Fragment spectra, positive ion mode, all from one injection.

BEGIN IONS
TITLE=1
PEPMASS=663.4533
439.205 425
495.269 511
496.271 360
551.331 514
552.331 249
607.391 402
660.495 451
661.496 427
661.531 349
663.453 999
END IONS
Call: Tentatively Tris(2,4-di-tert-butylphenyl)phosphate, CC(C)(C)c1ccc(OP(=O)(Oc2ccc(C(C)(C)C)cc2C(C)(C)C)Oc2ccc(C(C)(C)C)cc2C(C)(C)C)c(C(C)(C)C)c1 or a related isomer (C42H63O4P, [M+H]+). RT = 11.5 min

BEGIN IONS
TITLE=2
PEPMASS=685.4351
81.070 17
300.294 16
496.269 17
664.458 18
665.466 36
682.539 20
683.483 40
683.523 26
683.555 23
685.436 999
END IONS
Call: Low-mass fragments fit 81.070 C6H9+. RT = 11.4 min

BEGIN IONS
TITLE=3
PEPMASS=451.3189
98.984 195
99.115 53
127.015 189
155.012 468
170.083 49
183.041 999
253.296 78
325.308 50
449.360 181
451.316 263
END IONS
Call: A weak lead: LPA O-20:1, C23H47O6P, [M+H]+. A better scan would help confirm this. RT = 11.2 min.
Annotated peaks: m/z 451.316 C23H48O6P+ (precursor); m/z 325.308 C21H41O2+; m/z 183.041 C5H12O5P+; m/z 127.015 C2H8O4P+; m/z 98.984 H4O4P+

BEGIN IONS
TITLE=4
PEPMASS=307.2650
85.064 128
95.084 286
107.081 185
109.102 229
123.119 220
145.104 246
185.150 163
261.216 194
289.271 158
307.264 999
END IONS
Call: Ion formula C20H35O2+; adduct and structure open. Much of the strong signal is not assigned to this ion. RT = 11.2 min

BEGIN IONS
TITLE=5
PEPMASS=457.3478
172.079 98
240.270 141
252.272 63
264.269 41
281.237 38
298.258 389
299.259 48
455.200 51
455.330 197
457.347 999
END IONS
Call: Ion C25H49N2O3S+, likely [M+H]+ of C25H48N2O3S; structure open. A better scan would help confirm this. RT = 11.2 min.
Annotated peaks: m/z 457.347 C25H49N2O3S+ (precursor); m/z 298.258 C18H36NS+; m/z 264.269 C18H34N+; m/z 172.079 C8H14NOS+

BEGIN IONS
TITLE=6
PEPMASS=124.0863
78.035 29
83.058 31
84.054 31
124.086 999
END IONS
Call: Ion formula probably C6H10N3+. A better scan would help confirm this. RT = 11.3 min

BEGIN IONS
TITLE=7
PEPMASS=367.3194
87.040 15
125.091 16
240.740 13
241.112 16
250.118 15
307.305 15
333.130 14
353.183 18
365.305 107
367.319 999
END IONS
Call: Ion formula probably C21H44NaO3+. A better scan would help confirm this. RT = 11.2 min

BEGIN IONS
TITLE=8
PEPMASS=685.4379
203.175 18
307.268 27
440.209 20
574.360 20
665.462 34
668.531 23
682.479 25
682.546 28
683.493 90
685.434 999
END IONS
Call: Ion formula C42H63NaO4P+; adduct and structure open. Another ion of the same compound would help confirm this. RT = 11.2 min

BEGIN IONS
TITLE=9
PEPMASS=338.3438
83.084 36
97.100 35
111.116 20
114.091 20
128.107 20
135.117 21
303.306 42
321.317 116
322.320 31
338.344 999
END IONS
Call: A weak lead: FA 22:1 amide, C22H43NO, [M+H]+. RT = 11.5 min.
Annotated peaks: m/z 338.344 C22H44NO+ (precursor); m/z 135.117 C10H15+; m/z 128.107 C7H14NO+; m/z 114.091 C6H12NO+; m/z 111.116 C8H15+; m/z 97.100 C7H13+

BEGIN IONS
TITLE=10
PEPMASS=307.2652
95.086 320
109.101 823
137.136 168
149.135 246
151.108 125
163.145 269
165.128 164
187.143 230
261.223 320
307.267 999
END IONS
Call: Precursor loses C2H6O to 261.223. Low-mass fragments fit 109.101 C8H13+, 95.086 C7H11+. RT = 11.2 min

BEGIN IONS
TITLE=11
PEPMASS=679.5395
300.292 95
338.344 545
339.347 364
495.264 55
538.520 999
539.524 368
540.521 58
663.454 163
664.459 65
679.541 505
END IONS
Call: Probably PE-Cer 34:0;O3, C36H75N2O7P, as [M+H]+. RT = 11.6 min.
Annotated peaks: m/z 679.541 C36H76N2O7P+ (precursor); m/z 538.520 C34H68NO3+

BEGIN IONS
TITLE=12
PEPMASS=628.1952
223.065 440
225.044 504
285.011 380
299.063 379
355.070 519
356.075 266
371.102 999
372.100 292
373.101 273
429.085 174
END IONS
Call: Likely siloxane background ion. RT = 11.4 min

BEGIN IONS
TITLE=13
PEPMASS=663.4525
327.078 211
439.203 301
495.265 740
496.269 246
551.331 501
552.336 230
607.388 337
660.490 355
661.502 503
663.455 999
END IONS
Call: Tentatively Tris(2,4-di-tert-butylphenyl)phosphate, CC(C)(C)c1ccc(OP(=O)(Oc2ccc(C(C)(C)C)cc2C(C)(C)C)Oc2ccc(C(C)(C)C)cc2C(C)(C)C)c(C(C)(C)C)c1 or a related isomer (C42H63O4P, [M+H]+). A better scan would help confirm this. RT = 11.4 min.
Ranked candidates for C42H63O4P [M+H]+: Tris(2,4-di-tert-butylphenyl)phosphate, CC(C)(C)c1ccc(OP(=O)(Oc2ccc(C(C)(C)C)cc2C(C)(C)C)Oc2ccc(C(C)(C)C)cc2C(C)(C)C)c(C(C)(C)C)c1: 40%; tris(2,6-ditert-butylphenyl) phosphate, CC(C)(C)c1cccc(C(C)(C)C)c1OP(=O)(Oc1c(C(C)(C)C)cccc1C(C)(C)C)Oc1c(C(C)(C)C)cccc1C(C)(C)C: 5%; something else: 55%
Annotated peaks: m/z 663.455 C42H64O4P+ (precursor); m/z 607.388 C38H56O4P+; m/z 551.331 C34H48O4P+; m/z 495.265 C30H40O4P+; m/z 439.203 C26H32O4P+

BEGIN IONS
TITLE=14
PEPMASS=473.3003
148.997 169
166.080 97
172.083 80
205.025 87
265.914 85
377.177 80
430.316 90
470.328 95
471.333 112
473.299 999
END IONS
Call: Ion formula probably C23H47NaO6P+. Another ion of the same compound would help confirm this. RT = 11.2 min

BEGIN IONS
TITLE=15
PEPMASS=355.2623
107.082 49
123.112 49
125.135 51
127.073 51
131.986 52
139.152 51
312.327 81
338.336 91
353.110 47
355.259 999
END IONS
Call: Ion formula probably C22H36NaO2+. A better scan would help confirm this. RT = 11.5 min

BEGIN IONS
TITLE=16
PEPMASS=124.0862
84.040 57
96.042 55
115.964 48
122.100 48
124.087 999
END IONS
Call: Ion formula probably C6H10N3+. A better scan would help confirm this. RT = 11.3 min

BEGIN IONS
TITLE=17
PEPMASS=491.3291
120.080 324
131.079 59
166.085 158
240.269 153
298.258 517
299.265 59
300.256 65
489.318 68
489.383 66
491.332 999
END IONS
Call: Low-mass fragments fit 120.080 C8H10N+. Possible markers: 120.080 (phenylalanine immonium). RT = 11.2 min

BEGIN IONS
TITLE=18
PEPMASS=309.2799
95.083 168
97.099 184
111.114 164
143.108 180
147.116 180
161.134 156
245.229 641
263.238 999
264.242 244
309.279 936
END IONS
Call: Ion C20H37O2+, likely [M+H]+ of C20H36O2; structure open. RT = 11.7 min

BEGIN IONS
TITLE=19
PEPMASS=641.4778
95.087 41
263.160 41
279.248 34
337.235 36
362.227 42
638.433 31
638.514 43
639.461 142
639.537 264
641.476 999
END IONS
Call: Ion formula probably C40H65O6+. A better scan would help confirm this. RT = 11.4 min

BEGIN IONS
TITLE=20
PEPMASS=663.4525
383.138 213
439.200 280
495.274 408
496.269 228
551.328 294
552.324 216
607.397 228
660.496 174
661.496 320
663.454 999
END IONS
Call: Likely Tris(2,4-di-tert-butylphenyl)phosphate, CC(C)(C)c1ccc(OP(=O)(Oc2ccc(C(C)(C)C)cc2C(C)(C)C)Oc2ccc(C(C)(C)C)cc2C(C)(C)C)c(C(C)(C)C)c1 (C42H63O4P, [M+H]+). RT = 11.5 min

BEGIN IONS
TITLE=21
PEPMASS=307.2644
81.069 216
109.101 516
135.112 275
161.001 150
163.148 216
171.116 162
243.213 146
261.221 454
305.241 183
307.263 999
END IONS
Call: Probably FA 18:3 ethyl ester, C20H34O2, as [M+H]+. RT = 11.2 min

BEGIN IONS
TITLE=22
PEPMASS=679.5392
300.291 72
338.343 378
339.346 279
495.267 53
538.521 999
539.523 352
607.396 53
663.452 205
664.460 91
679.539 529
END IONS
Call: Probably PE-Cer 34:0;O3, C36H75N2O7P, as [M+H]+. RT = 11.6 min.
Annotated peaks: m/z 679.539 C36H76N2O7P+ (precursor); m/z 538.521 C34H68NO3+; m/z 338.343 C22H44NO+; m/z 300.291 C18H38NO2+

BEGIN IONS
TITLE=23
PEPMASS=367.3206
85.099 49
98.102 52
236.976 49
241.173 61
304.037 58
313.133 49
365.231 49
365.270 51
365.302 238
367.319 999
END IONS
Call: Ion formula probably C21H44NaO3+. A better scan would help confirm this. RT = 11.2 min

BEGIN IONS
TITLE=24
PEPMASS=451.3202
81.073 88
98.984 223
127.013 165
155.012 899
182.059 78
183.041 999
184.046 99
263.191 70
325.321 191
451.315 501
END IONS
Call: Ion formula probably C23H48O6P+. A better scan would help confirm this. RT = 11.2 min

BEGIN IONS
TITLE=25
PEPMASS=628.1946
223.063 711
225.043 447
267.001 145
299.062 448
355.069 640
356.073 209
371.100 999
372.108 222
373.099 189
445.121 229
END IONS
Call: Likely siloxane background ion. RT = 11.4 min

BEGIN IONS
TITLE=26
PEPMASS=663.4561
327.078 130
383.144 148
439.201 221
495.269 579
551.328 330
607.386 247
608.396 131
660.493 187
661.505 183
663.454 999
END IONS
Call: Tentatively Tris(2,4-di-tert-butylphenyl)phosphate, CC(C)(C)c1ccc(OP(=O)(Oc2ccc(C(C)(C)C)cc2C(C)(C)C)Oc2ccc(C(C)(C)C)cc2C(C)(C)C)c(C(C)(C)C)c1 (C42H63O4P, [M+H]+). RT = 11.5 min

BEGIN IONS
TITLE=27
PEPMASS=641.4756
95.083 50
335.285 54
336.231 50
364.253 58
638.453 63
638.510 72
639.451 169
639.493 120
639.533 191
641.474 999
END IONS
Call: Ion formula probably C40H65O6+. A better scan would help confirm this. RT = 11.5 min

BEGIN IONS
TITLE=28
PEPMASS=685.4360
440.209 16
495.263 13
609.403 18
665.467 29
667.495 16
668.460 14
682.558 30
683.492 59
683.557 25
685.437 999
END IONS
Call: Ion formula C42H63NaO4P+; adduct and structure open. Another ion of the same compound would help confirm this. RT = 11.4 min

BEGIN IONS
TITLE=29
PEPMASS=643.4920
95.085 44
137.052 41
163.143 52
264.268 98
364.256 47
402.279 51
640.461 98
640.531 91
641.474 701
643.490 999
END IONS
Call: Ion formula probably C38H68NaO6+. A better scan would help confirm this. RT = 11.6 min

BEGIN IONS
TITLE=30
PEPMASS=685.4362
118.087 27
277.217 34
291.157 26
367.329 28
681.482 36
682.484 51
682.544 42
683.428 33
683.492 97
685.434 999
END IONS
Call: Ion formula probably C42H63NaO4P+. Another ion of the same compound would help confirm this. RT = 11.3 min

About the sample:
Sample origin: Mus musculus
Acquired on: maXis
Preparation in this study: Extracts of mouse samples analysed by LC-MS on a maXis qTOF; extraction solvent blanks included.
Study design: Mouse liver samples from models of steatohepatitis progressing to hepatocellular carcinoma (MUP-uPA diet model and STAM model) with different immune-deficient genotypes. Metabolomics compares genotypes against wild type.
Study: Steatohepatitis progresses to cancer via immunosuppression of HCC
Keywords: HCC, NAFLD, NASH
